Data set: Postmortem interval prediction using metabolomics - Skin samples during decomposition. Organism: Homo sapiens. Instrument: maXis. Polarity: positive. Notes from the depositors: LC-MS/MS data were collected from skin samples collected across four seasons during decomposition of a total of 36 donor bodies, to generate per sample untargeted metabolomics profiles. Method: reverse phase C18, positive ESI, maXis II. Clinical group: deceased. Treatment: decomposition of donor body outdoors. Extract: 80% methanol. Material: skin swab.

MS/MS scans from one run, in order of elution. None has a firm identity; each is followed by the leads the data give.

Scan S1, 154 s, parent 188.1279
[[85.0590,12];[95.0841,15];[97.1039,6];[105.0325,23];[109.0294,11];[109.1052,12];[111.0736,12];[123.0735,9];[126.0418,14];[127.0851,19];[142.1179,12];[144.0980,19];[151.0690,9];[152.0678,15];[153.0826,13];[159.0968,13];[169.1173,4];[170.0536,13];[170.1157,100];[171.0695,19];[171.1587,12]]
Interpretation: The ion is C9H18NO3+. This scan alone may not settle the call.

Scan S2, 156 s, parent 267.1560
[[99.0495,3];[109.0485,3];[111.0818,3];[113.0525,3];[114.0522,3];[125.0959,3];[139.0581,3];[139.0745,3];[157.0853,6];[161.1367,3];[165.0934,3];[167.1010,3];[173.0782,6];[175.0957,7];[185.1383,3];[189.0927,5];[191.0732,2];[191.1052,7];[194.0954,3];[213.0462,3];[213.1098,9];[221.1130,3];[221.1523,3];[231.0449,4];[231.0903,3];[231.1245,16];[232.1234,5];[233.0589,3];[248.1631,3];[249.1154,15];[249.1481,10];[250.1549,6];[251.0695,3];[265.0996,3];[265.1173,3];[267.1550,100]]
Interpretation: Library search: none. Formula: undetermined. Precursor loses H2O to 249.1481, CH2O2 to 221.1523, C2H6O to 221.1130.

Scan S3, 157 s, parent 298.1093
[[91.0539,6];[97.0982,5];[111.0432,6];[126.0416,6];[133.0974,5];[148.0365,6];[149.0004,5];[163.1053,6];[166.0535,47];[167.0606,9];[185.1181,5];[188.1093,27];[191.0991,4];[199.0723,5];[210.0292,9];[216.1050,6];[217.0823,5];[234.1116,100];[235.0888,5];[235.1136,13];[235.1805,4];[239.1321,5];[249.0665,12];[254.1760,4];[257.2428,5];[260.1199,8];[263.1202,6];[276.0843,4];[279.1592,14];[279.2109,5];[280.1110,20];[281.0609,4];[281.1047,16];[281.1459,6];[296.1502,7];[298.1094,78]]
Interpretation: Tentative composition C14H20NO4S+. Estimated probability 0.58.
Chance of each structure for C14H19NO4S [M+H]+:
CS(=O)CCC(NC(=O)CCc1ccccc1)C(=O)O (in silico) 11%
CCc1ccc(C(=O)NC(CCS(C)=O)C(=O)O)cc1 (in silico) 3%
not listed 86%
Peak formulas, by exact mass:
91.0539 = C7H7+
111.0432 = C6H7O2+ (loss of C8H13NO2S)
166.0535 = C5H12NO3S+ (loss of C9H8O)
185.1181 = C10H17O3+ (loss of C4H3NOS)
216.1050 = C10H18NO2S+ (loss of C4H2O2)
234.1116 = C13H16NO3+ (loss of CH4OS)
298.1094 = C14H20NO4S+ precursor

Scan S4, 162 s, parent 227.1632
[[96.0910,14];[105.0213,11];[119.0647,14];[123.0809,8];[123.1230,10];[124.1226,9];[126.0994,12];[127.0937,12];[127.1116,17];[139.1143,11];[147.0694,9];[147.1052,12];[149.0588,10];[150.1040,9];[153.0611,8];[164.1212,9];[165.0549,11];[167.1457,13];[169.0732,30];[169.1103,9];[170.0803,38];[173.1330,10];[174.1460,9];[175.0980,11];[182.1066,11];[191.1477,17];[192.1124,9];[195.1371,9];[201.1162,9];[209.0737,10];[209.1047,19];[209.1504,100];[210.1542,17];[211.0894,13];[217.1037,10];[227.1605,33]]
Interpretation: The ion is C13H23O3+. This scan alone may not settle the call. Some main peaks are unassigned, so the spectrum may be mixed.

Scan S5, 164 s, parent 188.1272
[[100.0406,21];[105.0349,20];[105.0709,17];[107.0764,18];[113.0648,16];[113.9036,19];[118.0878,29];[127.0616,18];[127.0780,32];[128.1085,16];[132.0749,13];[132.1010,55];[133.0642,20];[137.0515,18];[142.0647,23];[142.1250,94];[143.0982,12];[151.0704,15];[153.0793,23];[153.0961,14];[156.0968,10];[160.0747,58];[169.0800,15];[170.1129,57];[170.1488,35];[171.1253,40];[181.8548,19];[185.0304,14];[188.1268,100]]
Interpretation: Likely formula C9H17NO3 ([M+H]+, ion C9H18NO3+).

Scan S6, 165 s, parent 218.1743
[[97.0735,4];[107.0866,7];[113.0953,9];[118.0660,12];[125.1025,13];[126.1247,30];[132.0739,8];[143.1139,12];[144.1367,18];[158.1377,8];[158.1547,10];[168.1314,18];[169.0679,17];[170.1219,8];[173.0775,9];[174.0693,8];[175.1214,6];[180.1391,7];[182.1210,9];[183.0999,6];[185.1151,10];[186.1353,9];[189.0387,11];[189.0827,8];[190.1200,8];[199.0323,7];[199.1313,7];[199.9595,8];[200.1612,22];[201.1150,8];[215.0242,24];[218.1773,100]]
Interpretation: Tentative composition C11H24NO3+.

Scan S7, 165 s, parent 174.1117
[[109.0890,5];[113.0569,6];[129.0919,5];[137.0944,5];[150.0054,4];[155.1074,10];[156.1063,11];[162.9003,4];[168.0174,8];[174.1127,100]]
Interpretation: Likely formula C8H15NO3 ([M+H]+, ion C8H16NO3+).

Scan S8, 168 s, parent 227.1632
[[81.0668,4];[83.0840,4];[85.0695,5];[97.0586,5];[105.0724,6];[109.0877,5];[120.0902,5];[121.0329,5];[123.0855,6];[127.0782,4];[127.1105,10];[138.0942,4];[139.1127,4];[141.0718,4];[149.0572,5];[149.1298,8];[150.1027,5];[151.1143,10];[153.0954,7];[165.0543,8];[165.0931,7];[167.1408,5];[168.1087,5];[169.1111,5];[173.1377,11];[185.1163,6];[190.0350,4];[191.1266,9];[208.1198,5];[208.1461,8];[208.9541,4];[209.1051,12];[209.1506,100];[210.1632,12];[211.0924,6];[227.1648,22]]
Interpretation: The ion is C13H23O3+. This scan alone may not settle the call.
